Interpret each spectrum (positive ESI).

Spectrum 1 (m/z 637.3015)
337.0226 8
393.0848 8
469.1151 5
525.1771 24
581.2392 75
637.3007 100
Tentative composition C33H51O8P2+. Another ion of the same compound would help confirm this. Estimated probability 0.71. Eluted at 2.7 min.
Peak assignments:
  m/z 337.0226 C11H15O8P2+
  m/z 393.0848 C15H23O8P2+
  m/z 469.1151 C21H27O8P2+
  m/z 525.1771 C25H35O8P2+
  m/z 581.2392 C29H43O8P2+ (C4H8 lost)
  m/z 637.3007 C33H51O8P2+ (precursor)

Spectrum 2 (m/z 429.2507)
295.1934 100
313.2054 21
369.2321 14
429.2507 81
Formula candidates: C28H33N2O2+ (score 0.20, explains 89%); C19H43O6P2+ (score 0.11, explains 94%). Precursor loses C2H4O2 to 369.2321. Eluted at 2.9 min.

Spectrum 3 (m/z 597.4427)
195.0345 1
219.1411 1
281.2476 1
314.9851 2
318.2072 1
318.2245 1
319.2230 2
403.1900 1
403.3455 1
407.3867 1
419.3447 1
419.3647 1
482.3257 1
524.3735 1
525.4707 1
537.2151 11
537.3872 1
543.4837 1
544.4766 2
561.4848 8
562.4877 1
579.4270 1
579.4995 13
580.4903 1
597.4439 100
Tentative composition C36H62NaO5+. Another ion of the same compound would help confirm this. Eluted at 2.6 min.

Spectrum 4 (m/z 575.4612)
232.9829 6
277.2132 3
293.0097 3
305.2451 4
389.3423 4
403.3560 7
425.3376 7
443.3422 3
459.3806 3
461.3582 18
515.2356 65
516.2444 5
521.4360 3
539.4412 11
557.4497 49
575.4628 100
Tentative composition C36H63O5+. This scan alone may not settle the call. Eluted at 2.7 min.

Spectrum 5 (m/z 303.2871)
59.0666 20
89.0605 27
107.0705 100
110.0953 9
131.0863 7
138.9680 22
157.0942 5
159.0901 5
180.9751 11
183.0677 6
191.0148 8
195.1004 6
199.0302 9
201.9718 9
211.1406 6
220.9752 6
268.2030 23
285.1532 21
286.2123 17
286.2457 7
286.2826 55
Tentative composition C18H39O3+. Another ion of the same compound would help confirm this. Eluted at 2.9 min.

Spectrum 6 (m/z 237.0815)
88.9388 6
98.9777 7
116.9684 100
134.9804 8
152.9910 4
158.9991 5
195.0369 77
Reads as calcium adduct ion (CaC8H21O3S+). Estimated probability 0.93. Eluted at 2.7 min.

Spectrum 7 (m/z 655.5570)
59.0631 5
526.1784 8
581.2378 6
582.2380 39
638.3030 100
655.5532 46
Composition C38H75N2O6+; not identified further. Another ion of the same compound would help confirm this. Much of the strong signal is not assigned to this ion. Eluted at 2.9 min.

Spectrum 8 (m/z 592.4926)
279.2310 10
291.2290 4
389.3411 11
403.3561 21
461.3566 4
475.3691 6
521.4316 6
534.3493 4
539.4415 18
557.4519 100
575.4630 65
Tentative composition C36H66NO5+. Another ion of the same compound would help confirm this. Eluted at 2.8 min.

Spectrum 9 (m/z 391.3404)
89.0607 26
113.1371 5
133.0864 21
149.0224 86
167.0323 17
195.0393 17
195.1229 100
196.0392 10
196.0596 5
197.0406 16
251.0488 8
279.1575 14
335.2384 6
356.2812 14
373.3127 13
Low-mass fragments fit 133.0864 C6H13O3+, 89.0607 C4H9O2+. Often a marker: 133.0864 (polyethylene glycol unit), 89.0607 (polyethylene glycol unit); isomers are possible. Eluted at 2.7 min.

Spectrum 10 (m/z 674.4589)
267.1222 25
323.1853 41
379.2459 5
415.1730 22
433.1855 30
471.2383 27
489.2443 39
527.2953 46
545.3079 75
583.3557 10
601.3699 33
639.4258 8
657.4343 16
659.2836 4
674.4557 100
Precursor loses NH3 to 657.4343, H2O + NH3 to 639.4258. Eluted at 2.7 min.

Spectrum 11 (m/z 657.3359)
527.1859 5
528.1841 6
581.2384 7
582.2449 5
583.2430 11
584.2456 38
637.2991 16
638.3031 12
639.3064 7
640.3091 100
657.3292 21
Formula candidates: C35H49N2O10+ (score 0.18, explains 64%). Eluted at 2.7 min.

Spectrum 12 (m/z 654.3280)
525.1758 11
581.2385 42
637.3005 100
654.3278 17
Tentative composition C33H54NO8P2+. Estimated probability 0.51. Eluted at 2.9 min.
Structure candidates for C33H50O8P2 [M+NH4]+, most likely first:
  CC(C)(C)c1ccc(OP2(=O)OCC3(CO2)COP(=O)(Oc2ccc(C(C)(C)C)cc2C(C)(C)C)OC3)c(C(C)(C)C)c1 38%
  not listed 62%
Peak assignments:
  m/z 581.2385 C29H43O8P2+ (C4H11N lost)
  m/z 637.3005 C33H51O8P2+ (NH3 lost)
  m/z 654.3278 C33H54NO8P2+ (precursor)

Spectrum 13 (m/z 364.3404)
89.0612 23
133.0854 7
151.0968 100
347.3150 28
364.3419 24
Likely 2-[2-(2-tetradecoxyethoxy)ethoxy]ethanol, CCCCCCCCCCCCCCOCCOCCOCCO or a close isomer (C20H42O4, [M+NH4]+). Class: Organooxygen compounds. Estimated probability 0.72. Eluted at 2.8 min.
Structure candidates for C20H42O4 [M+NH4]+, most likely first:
  2-[2-(2-tetradecoxyethoxy)ethoxy]ethanol, CCCCCCCCCCCCCCOCCOCCOCCO 72%
  not listed 28%
Peak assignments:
  m/z 151.0968 C6H15O4+
  m/z 347.3150 C20H43O4+ (NH3 lost)
  m/z 364.3419 C20H46NO4+ (precursor)

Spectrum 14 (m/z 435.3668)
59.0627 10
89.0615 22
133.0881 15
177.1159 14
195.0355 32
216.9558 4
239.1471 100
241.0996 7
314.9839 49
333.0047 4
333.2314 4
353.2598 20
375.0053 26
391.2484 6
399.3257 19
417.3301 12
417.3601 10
Tentative composition C24H51O6+. Eluted at 2.6 min.

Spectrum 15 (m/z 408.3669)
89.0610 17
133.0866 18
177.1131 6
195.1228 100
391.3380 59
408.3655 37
[M+NH4]+ of C22H46O5; a weak lead is 2-[2-[2-(2-tetradecoxyethoxy)ethoxy]ethoxy]ethanol, CCCCCCCCCCCCCCOCCOCCOCCOCCO or something close to it. Class: Organooxygen compounds. Estimated probability 0.51. Eluted at 2.7 min.
Structure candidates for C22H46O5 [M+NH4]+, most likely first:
  2-[2-[2-(2-tetradecoxyethoxy)ethoxy]ethoxy]ethanol, CCCCCCCCCCCCCCOCCOCCOCCOCCO 51%
  not listed 49%
Peak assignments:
  m/z 195.1228 C8H19O5+
  m/z 408.3655 C22H50NO5+ (precursor)

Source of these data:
Species: Homo sapiens
Study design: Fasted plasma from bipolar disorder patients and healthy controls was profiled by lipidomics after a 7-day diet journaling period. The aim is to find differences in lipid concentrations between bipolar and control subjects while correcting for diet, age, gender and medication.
Clinical group: healthy control
Method: positive mode QTOF
Material: fasted plasma
Dataset: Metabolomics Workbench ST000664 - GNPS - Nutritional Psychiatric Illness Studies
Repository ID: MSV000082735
